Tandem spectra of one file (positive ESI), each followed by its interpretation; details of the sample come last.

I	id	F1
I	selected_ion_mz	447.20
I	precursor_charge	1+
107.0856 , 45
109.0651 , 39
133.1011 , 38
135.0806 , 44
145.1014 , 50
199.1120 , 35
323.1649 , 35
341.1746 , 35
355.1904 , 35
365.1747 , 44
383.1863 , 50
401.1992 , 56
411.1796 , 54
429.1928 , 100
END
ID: Low-mass fragments fit 135.0806 C9H11O+, 109.0651 C7H9O+, 107.0856 C8H11+. No formula scored well. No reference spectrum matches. Observed at 388 s.

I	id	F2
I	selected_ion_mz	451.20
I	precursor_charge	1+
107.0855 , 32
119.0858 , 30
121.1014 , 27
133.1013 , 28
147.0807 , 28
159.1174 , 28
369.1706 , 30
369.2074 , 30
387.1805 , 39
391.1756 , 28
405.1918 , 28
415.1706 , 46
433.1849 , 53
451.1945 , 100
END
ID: Low-mass fragments fit 133.1013 C10H13+, 119.0858 C9H11+, 107.0855 C8H11+. No formula scored well. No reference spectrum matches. Observed at 389 s.

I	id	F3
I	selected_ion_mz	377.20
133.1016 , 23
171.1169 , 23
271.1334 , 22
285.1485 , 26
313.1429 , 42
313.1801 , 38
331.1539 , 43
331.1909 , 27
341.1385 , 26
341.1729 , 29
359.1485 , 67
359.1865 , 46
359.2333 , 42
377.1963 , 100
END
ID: Low-mass fragments fit 171.1169 C13H15+, 133.1016 C10H13+. No formula scored well. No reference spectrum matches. Observed at 390 s.

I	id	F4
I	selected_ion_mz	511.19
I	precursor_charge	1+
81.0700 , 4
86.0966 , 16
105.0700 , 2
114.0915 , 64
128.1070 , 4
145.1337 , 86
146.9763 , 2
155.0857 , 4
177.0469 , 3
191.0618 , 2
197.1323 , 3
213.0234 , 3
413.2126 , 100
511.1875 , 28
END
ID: Low-mass fragments fit 145.1337 C7H17N2O+, 114.0915 C6H12NO+, 86.0966 C5H12N+. Possible markers: 86.0966 (leucine or isoleucine immonium). No formula scored well. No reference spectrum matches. Observed at 391 s.

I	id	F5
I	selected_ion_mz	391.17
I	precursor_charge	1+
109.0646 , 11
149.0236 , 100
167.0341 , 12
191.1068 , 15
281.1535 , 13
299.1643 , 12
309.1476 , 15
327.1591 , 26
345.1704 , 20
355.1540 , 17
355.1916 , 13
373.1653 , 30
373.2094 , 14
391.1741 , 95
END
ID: Likely calcium adduct ion: CaC16H33NO5S+. Observed at 391 s.

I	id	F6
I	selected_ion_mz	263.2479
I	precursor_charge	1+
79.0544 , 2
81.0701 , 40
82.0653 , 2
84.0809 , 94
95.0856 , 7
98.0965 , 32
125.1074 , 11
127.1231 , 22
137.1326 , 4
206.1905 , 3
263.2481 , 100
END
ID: Low-mass fragments fit 98.0965 C6H12N+, 84.0809 C5H10N+, 81.0701 C6H9+. Possible markers: 84.0809 (lysine or pipecolate immonium). No formula scored well. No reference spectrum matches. Observed at 393 s.

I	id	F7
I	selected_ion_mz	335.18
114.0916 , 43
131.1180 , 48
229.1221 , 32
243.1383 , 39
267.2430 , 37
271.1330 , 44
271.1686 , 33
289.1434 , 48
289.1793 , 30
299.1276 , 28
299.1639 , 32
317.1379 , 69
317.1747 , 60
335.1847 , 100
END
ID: Low-mass fragments fit 131.1180 C6H15N2O+, 114.0916 C6H12NO+. No formula scored well. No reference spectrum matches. Observed at 394 s.

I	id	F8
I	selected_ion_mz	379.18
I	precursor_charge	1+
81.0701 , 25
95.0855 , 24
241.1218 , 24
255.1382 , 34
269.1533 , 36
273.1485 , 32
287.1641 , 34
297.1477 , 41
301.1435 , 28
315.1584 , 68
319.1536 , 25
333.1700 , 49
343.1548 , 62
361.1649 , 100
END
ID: Likely calcium adduct ion: CaC16H34NO4Cl+. Observed at 395 s.

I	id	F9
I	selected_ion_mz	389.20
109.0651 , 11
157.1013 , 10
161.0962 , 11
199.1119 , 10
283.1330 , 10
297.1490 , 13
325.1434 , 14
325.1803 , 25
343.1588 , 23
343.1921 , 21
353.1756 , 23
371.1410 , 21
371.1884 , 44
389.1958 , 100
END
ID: Likely calcium adduct ion: CaC18H36NO3Cl+. Observed at 397 s.

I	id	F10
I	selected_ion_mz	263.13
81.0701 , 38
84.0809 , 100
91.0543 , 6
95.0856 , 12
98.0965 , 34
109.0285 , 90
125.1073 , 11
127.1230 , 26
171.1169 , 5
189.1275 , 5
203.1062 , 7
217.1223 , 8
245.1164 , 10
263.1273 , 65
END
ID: Low-mass fragments fit 98.0965 C6H12N+, 84.0809 C5H10N+, 81.0701 C6H9+. Possible markers: 84.0809 (lysine or pipecolate immonium). No formula scored well. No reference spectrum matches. Observed at 397 s.

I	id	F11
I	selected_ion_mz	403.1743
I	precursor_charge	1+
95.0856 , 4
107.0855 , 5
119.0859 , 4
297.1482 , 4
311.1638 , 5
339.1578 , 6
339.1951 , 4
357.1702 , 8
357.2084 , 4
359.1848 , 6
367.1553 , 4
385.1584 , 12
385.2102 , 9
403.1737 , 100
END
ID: Low-mass fragments fit 119.0859 C9H11+, 107.0855 C8H11+, 95.0856 C7H11+. No formula scored well. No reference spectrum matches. Observed at 402 s.

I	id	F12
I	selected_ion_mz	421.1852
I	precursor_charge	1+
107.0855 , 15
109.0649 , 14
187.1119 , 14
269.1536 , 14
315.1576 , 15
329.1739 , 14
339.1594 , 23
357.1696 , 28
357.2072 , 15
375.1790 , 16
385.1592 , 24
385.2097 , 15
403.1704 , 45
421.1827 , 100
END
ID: Low-mass fragments fit 109.0649 C7H9O+, 107.0855 C8H11+. No formula scored well. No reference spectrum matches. Observed at 402 s.

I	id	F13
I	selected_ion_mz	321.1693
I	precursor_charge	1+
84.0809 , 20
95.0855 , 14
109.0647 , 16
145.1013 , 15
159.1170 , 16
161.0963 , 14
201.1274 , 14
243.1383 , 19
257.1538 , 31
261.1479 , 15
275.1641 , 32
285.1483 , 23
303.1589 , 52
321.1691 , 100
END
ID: Low-mass fragments fit 159.1170 C12H15+, 109.0647 C7H9O+, 84.0809 C5H10N+. Possible markers: 84.0809 (lysine or pipecolate immonium). No formula scored well. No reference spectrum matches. Observed at 405 s.

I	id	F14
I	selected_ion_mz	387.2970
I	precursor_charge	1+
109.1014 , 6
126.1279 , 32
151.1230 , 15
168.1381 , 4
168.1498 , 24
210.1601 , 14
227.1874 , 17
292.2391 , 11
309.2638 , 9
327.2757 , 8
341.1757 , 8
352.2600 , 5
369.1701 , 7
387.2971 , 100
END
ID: Low-mass fragments fit 168.1498 C9H18N3+, 151.1230 C9H15N2+, 126.1279 C8H16N+. No formula scored well. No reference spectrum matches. Observed at 405 s.

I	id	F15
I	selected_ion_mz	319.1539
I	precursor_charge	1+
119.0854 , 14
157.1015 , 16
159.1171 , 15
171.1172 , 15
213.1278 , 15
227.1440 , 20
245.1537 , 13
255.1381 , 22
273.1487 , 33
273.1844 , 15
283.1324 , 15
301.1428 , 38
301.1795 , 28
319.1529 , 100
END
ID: Low-mass fragments fit 171.1172 C13H15+, 159.1171 C12H15+, 119.0854 C9H11+. No formula scored well. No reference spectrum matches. Observed at 405 s.

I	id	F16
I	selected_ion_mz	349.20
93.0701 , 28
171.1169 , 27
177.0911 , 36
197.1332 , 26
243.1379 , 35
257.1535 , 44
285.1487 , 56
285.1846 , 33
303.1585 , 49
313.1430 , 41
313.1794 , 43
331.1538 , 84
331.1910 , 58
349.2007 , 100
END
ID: Low-mass fragments fit 171.1169 C13H15+, 93.0701 C7H9+. No formula scored well. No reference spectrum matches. Observed at 407 s.

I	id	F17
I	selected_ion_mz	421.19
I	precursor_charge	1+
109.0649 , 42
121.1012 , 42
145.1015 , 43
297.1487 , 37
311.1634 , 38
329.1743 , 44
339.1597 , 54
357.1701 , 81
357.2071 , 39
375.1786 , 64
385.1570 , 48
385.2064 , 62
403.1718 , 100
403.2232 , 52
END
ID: Low-mass fragments fit 121.1012 C9H13+, 109.0649 C7H9O+. No formula scored well. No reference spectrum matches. Observed at 409 s.

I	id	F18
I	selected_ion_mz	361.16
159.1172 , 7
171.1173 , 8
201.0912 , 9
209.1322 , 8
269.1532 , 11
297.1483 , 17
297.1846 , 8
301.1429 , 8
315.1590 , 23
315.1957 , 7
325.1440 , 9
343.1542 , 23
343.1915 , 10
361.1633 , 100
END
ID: Low-mass fragments fit 171.1173 C13H15+, 159.1172 C12H15+. No formula scored well. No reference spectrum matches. Observed at 410 s.

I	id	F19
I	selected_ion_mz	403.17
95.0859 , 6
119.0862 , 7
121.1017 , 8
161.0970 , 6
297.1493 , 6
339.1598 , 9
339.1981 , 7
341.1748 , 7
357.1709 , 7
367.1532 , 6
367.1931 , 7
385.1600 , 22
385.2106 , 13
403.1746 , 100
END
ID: Likely calcium adduct ion: CaC17H33NO5S+. Observed at 410 s.

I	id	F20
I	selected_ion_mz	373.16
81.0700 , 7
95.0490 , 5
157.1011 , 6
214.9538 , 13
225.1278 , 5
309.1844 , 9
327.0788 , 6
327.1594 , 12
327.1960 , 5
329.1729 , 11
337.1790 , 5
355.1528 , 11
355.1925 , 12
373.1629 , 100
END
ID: Low-mass fragments fit 95.0490 C6H7O+, 81.0700 C6H9+. No formula scored well. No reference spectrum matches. Observed at 412 s.

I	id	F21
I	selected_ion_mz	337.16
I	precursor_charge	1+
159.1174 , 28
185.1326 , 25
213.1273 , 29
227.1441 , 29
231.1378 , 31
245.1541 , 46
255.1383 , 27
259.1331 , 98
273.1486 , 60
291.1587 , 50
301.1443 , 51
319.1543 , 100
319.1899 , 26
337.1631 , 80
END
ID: Likely calcium adduct ion: CaC13H31NO4S+. Observed at 415 s.

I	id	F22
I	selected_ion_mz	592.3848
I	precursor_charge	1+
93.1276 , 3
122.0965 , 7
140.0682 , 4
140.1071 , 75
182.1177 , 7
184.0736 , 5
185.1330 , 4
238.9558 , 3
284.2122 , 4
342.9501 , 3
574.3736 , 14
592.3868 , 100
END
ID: Low-mass fragments fit 140.1071 C8H14NO+, 122.0965 C8H12N+. No formula scored well. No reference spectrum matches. Observed at 418 s.

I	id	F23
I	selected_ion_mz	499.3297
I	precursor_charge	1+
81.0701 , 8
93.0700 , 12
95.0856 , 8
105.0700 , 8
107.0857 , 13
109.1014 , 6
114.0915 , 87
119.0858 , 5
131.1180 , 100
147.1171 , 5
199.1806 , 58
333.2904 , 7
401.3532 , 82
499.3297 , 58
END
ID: Low-mass fragments fit 131.1180 C6H15N2O+, 114.0915 C6H12NO+, 107.0857 C8H11+. No formula scored well. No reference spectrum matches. Observed at 419 s.

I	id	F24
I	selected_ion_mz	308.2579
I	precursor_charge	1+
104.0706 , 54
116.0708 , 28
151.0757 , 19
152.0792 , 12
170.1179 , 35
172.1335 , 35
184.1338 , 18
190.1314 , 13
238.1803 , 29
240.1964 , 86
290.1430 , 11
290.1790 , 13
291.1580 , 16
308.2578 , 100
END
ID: Low-mass fragments fit 172.1335 C9H18NO2+, 170.1179 C9H16NO2+, 104.0706 C4H10NO2+. No formula scored well. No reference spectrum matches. Observed at 420 s.

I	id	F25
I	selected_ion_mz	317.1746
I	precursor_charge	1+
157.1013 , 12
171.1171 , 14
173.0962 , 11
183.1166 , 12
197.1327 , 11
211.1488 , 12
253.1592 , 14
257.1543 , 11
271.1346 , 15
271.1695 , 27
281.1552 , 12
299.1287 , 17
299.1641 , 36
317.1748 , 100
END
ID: Low-mass fragments fit 171.1171 C13H15+. No formula scored well. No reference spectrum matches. Observed at 420 s.

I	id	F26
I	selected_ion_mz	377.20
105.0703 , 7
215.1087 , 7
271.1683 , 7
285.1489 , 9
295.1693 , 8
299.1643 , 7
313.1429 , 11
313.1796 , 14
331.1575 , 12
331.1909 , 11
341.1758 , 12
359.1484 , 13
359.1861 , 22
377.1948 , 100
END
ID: Likely calcium adduct ion: CaC17H36NO3Cl+. Observed at 421 s.

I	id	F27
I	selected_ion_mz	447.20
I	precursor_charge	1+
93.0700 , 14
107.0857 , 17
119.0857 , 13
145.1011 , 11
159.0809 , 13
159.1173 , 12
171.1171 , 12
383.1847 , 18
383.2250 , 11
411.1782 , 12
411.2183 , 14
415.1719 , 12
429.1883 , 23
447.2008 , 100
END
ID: Low-mass fragments fit 119.0857 C9H11+, 107.0857 C8H11+, 93.0700 C7H9+. No formula scored well. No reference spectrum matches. Observed at 423 s.

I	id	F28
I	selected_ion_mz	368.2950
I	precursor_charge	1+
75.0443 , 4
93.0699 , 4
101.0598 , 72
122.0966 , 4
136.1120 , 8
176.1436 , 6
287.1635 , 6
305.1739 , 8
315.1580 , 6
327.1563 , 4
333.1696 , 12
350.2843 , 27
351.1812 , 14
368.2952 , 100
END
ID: Low-mass fragments fit 136.1120 C9H14N+, 122.0966 C8H12N+, 101.0598 C5H9O2+. No formula scored well. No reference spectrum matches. Observed at 424 s.

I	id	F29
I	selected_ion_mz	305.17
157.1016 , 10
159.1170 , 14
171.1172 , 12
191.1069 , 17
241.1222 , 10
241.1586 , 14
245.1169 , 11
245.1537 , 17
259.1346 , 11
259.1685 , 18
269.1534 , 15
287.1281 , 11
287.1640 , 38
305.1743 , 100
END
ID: Likely calcium adduct ion: CaC13H31NO2S+. Observed at 425 s.

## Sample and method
Source given for the study: environmental samples
MS platform: Q Exactive
Material: seawater dissolved organic matter
Method: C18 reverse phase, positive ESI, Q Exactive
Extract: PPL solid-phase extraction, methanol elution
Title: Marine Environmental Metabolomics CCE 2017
